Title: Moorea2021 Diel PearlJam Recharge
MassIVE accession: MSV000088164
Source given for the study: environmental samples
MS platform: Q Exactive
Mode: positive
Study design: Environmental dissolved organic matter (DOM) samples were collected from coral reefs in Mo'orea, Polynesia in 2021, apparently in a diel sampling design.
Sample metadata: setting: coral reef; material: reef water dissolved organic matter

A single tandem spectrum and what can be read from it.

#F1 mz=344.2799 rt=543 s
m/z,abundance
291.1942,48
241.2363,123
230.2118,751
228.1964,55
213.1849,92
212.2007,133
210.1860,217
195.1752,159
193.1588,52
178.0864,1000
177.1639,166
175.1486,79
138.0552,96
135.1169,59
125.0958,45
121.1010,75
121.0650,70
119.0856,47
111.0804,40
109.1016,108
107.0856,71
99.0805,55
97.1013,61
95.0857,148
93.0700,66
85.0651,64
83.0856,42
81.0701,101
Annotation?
Ion formula probably C19H38NO4+. Confidence 0.82.
Fragment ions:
  m/z 230.2118 C13H28NO2+
  m/z 228.1964 C13H26NO2+
  m/z 213.1849 C13H25O2+
  m/z 212.2007 C13H26NO+
  m/z 210.1860 C13H24NO+
  m/z 195.1752 C13H23O+
  m/z 177.1639 C13H21+
  m/z 175.1486 C13H19+
  m/z 138.0552 C7H8NO2+
  m/z 135.1169 C10H15+
  m/z 125.0958 C8H13O+
  m/z 121.1010 C9H13+
  m/z 121.0650 C8H9O+
  m/z 119.0856 C9H11+
  m/z 111.0804 C7H11O+
  m/z 109.1016 C8H13+
  m/z 107.0856 C8H11+
  m/z 99.0805 C6H11O+
  m/z 97.1013 C7H13+
  m/z 95.0857 C7H11+
  m/z 93.0700 C7H9+
  m/z 85.0651 C5H9O+
  m/z 83.0856 C6H11+
  m/z 81.0701 C6H9+
